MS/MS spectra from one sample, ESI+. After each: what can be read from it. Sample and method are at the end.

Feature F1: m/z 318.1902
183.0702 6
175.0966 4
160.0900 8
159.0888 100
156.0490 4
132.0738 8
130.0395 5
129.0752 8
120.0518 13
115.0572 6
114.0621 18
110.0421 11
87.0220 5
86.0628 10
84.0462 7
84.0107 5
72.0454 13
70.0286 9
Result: Fragments with one fitting formula: 130.0395 C7H4N3+, 70.0286 C3H4NO+. No formula scored well. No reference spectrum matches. Retention 145 s.

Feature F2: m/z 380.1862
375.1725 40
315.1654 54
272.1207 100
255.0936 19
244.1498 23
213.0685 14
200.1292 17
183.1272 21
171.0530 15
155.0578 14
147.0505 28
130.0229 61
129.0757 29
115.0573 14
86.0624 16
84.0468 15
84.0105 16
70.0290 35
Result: Fragments with one fitting formula: 70.0290 C3H4NO+. No formula scored well. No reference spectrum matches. Retention 146 s.

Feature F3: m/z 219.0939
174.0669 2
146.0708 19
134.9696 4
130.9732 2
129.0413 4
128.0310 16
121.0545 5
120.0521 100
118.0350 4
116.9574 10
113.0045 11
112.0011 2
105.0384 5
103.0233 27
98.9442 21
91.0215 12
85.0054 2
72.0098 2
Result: Reads as inorganic or metal-containing ion. A better scan would help confirm this. Retention 147 s.

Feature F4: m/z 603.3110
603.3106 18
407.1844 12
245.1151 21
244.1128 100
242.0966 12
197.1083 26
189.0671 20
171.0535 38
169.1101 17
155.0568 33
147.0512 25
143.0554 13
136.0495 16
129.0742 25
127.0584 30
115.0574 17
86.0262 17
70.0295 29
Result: No formula scored well. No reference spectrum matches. Retention 149 s.

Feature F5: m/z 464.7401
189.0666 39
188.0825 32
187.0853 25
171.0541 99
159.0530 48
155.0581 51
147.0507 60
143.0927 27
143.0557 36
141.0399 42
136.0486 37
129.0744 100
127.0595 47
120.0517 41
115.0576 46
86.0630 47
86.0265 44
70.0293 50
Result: Fragments with one fitting formula: 143.0927 C5H11N4O+, 70.0293 C3H4NO+. No formula scored well. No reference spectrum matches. Retention 151 s.

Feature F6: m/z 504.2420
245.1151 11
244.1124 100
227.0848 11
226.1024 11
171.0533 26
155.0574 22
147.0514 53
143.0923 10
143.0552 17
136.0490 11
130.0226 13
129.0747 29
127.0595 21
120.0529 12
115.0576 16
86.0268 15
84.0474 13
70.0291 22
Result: Fragments with one fitting formula: 143.0923 C5H11N4O+, 70.0291 C3H4NO+. No formula scored well. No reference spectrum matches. Retention 153 s.

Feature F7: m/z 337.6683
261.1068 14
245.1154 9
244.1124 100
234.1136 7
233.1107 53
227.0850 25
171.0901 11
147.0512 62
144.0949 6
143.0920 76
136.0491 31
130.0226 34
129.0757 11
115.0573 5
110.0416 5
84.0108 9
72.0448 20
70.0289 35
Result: Fragments with one fitting formula: 72.0448 C3H6NO+, 70.0289 C3H4NO+. No formula scored well. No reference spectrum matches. Retention 154 s.

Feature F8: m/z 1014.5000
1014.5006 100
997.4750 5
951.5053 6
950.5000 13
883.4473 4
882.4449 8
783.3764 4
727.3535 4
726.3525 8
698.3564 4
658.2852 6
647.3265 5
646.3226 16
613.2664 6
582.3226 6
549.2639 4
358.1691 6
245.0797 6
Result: No formula scored well. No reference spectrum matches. Retention 161 s.

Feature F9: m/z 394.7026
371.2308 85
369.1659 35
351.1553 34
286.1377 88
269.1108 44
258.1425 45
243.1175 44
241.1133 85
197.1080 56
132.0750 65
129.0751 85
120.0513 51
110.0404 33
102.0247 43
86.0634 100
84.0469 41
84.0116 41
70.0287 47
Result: Fragments with one fitting formula: 70.0287 C3H4NO+. No formula scored well. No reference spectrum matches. Retention 163 s.

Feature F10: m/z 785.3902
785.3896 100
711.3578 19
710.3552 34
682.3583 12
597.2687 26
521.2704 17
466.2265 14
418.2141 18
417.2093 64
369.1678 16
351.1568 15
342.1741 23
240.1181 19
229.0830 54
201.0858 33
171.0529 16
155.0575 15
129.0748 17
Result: Mass differences fit C2H5NO2 to 710.3552. No formula scored well. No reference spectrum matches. Retention 163 s.

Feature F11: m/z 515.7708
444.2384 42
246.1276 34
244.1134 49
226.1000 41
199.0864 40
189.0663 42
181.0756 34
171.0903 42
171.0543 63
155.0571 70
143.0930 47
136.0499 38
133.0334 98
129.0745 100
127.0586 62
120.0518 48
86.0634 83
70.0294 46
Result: Fragments with one fitting formula: 143.0930 C5H11N4O+. No formula scored well. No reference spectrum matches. Retention 165 s.

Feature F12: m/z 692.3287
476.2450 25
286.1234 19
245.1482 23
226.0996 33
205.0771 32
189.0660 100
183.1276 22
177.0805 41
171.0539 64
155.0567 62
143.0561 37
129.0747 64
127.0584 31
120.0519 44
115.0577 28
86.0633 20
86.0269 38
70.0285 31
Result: Fragments with one fitting formula: 70.0285 C3H4NO+. No formula scored well. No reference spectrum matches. Retention 166 s.

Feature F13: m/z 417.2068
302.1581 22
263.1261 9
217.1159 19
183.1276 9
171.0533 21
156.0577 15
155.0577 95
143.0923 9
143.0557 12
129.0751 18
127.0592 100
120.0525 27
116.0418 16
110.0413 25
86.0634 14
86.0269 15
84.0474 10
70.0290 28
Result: Fragments with one fitting formula: 143.0923 C5H11N4O+, 70.0290 C3H4NO+. No formula scored well. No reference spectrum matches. Retention 167 s.

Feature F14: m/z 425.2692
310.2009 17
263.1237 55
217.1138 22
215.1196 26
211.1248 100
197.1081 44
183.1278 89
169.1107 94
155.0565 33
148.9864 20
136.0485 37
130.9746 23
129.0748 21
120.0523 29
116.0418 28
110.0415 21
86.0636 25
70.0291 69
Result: Fragments with one fitting formula: 70.0291 C3H4NO+. No formula scored well. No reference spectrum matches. Retention 172 s.

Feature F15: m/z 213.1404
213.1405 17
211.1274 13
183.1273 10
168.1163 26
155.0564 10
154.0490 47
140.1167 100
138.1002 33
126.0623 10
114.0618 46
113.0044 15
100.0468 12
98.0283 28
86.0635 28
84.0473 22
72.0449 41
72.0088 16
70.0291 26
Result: No formula scored well. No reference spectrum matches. Retention 181 s.

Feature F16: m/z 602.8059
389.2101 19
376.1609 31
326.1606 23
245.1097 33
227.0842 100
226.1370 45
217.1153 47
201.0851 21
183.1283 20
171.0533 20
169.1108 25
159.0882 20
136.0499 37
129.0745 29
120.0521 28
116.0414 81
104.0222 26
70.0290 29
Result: Fragments with one fitting formula: 70.0290 C3H4NO+. No formula scored well. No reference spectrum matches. Retention 185 s.

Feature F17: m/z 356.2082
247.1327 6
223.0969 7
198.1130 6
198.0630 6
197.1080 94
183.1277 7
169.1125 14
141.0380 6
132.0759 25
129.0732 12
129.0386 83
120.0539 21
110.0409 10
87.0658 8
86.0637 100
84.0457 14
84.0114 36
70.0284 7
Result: Fragments with one fitting formula: 70.0284 C3H4NO+. No formula scored well. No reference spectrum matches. Retention 188 s.

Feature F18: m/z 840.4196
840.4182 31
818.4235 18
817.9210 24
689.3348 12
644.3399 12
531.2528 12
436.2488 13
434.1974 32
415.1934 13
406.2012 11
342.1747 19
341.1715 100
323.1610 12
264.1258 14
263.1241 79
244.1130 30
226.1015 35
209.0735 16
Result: No formula scored well. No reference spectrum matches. Retention 201 s.

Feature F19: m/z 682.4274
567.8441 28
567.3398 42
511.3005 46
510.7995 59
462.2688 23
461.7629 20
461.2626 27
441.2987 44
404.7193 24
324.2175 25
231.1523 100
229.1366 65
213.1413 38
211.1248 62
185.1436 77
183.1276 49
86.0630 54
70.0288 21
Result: Fragments with one fitting formula: 70.0288 C3H4NO+. No formula scored well. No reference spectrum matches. Retention 214 s.

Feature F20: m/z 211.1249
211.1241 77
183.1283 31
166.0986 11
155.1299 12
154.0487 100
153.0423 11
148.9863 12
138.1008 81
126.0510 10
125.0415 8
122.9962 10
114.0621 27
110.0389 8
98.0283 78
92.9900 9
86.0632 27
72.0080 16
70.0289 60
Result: No formula scored well. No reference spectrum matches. Retention 232 s.

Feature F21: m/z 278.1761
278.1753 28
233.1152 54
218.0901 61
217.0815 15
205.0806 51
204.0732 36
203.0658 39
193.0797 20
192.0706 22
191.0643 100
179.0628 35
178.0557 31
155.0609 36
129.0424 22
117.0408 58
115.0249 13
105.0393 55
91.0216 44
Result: No formula scored well. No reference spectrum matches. Retention 232 s.

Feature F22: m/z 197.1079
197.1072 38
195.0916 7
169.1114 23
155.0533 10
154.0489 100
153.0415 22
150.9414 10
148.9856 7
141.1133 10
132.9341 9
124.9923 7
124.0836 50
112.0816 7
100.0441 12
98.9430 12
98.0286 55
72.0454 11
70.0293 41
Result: Mass differences fit CO to 169.1114. No formula scored well. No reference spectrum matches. Retention 238 s.

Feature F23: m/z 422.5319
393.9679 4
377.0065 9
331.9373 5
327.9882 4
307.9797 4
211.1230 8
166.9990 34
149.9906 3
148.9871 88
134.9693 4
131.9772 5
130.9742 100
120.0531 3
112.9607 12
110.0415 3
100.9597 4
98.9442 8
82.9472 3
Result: Reads as inorganic or metal-containing ion. Retention 242 s.

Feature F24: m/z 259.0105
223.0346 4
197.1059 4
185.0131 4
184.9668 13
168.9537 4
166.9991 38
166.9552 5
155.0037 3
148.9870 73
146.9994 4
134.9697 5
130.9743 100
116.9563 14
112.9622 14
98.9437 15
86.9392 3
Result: Reads as inorganic or metal-containing ion. A better scan would help confirm this. Retention 265 s.

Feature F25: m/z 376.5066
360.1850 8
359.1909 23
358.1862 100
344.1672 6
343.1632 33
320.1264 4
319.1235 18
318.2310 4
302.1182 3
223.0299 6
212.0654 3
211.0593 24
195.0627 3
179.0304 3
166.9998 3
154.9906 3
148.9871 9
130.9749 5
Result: Reads as inorganic or metal-containing ion. A better scan would help confirm this. Retention 274 s.

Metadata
Source given for the study: Skin microbe isolates
Mass spectrometer: impact HD
Study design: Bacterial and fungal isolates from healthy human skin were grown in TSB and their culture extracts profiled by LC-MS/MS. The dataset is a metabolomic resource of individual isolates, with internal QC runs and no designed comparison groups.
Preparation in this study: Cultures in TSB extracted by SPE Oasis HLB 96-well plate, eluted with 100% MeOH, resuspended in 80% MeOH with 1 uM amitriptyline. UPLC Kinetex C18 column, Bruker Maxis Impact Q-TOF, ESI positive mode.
Material: culture extract of skin isolate
Medium: TSB
Extract: SPE HLB, 100% MeOH elution
Setting: human skin isolate
Study: Human Skin Microbiome Isolates
